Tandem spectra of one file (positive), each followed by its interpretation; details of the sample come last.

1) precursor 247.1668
107.0606 5 C6H7N2+ (loss of C6H12N4)
116.9672 7
124.0875 100 C6H10N3+ (loss of C6H9N3)
125.0891 5
148.0889 14
165.1140 10 C8H13N4+ (loss of C4H6N2)
189.1115 6
Annotation: Best ion formula, uncertain: C12H19N6+. The call may need more than this one scan. Eluted at 7.8 min.

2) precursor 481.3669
161.1337 12 C12H17+
163.1483 19 C12H19+
177.1643 13 C13H21+
203.1790 22 C15H23+
215.1794 15 C16H23+
219.1733 15 C13H24NaO+
247.2027 14 C15H28NaO+
423.3600 16 C28H48NaO+ (loss of C2H2O2)
441.3704 12
481.3652 100 C30H50NaO3+ (precursor)
Annotation: Likely formula C30H50O3 ([M+Na]+, ion C30H50NaO3+). Eluted at 7.3 min.

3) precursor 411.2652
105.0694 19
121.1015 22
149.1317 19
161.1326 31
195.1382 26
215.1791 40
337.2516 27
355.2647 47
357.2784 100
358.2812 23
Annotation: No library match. Formula: undetermined. By mass alone: 161.1326 C12H17+, 121.1015 C9H13+. Eluted at 6.0 min.

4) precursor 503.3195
445.3142 12 C22H46NaO7+ (loss of C2H2O2)
446.3174 4
447.3170 1
501.2943 3
503.3196 100 C24H48NaO9+ (precursor)
Annotation: Likely formula C24H48O9 ([M+Na]+, ion C24H48NaO9+). A better scan would help confirm this. Eluted at 6.6 min.
Chance of each structure for C24H48O9 [M+Na]+: 0.33 CCCCCCCCCCOCCOCCOCCOCCOCCOCCOCC(=O)O; 0.67 something else

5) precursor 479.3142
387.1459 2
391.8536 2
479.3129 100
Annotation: Composition C29H44NaO4+; not identified further. Another ion of the same compound would help confirm this. Eluted at 6.3 min.

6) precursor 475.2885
135.1174 1 C10H15+
201.1644 1 C15H21+
413.2642 1
417.2837 16
418.2857 3
445.2256 1
447.2444 1
475.2880 100 C22H44NaO9+ (precursor)
Annotation: Likely formula C22H44O9 ([M+Na]+, ion C22H44NaO9+). A better scan would help confirm this. Eluted at 5.8 min.
Chance of each structure for C22H44O9 [M+Na]+: 0.33 CCCCCCCCOCCOCCOCCOCCOCCOCCOCC(=O)O; 0.67 something else

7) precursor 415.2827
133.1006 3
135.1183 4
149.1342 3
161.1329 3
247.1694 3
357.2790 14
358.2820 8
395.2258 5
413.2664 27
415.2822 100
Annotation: Composition C24H40NaO4+; not identified further. Eluted at 6.0 min.

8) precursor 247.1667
83.0598 6 C4H7N2+ (loss of C8H12N4)
100.9728 5
107.0601 12 C6H7N2+ (loss of C6H12N4)
124.0870 100 C6H10N3+ (loss of C6H9N3)
125.0913 8
148.0866 24 C8H10N3+ (loss of C4H9N3)
165.1131 8 C8H13N4+ (loss of C4H6N2)
203.1402 6
Annotation: Best ion formula, uncertain: C12H19N6+. Eluted at 8.4 min.

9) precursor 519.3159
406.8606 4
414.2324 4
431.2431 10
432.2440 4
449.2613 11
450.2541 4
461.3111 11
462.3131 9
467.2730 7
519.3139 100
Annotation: Best ion formula, uncertain: C24H48NaO10+. A better scan would help confirm this. Eluted at 5.9 min.

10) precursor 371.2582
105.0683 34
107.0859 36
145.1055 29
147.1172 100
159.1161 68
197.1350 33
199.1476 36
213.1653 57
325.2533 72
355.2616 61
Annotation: Composition C24H35O3+; not identified further. A better scan would help confirm this. Eluted at 5.7 min.

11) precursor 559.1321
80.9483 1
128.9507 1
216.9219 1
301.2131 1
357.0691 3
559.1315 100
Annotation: Likely siloxane background ion. A better scan would help confirm this. Eluted at 8.4 min.

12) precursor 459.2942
135.1165 5 C10H15+
149.0958 11 C10H13O+
173.1322 6 C13H17+
175.1486 5 C13H19+
185.1339 6
187.1482 7 C14H19+
231.1387 5 C15H19O2+
401.2874 12 C20H42NaO6+ (loss of C2H2O2)
411.3268 5
459.2937 100 C22H44NaO8+ (precursor)
Annotation: Best ion formula, uncertain: C22H44NaO8+. The call may need more than this one scan. Eluted at 6.6 min.

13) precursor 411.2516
119.0860 1 C9H11+
159.1165 1 C12H15+
201.1653 1
309.2576 1 C23H33+ (loss of CH3NaO4)
370.8853 1
400.2418 1
411.2507 100 C24H36NaO4+ (precursor)
Annotation: Best ion formula, uncertain: C24H36NaO4+. Eluted at 5.7 min.

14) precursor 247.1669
107.0603 11 C6H7N2+ (loss of C6H12N4)
124.0871 100 C6H10N3+ (loss of C6H9N3)
125.0904 9
148.0879 22 C8H10N3+ (loss of C4H9N3)
165.1154 12
189.1137 7 C10H13N4+ (loss of C2H6N2)
Annotation: Best ion formula, uncertain: C12H19N6+. Eluted at 8.9 min.

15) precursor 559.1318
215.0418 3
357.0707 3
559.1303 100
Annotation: Likely siloxane background ion. A better scan would help confirm this. Eluted at 8.4 min.

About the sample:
Organism or sample type: Mus musculus
Mass spectrometer: maXis
Time: day 5 of C21
Genotype: TH-Cre
Material: feces
Treatment: activating DREADD virus with C21
Accession: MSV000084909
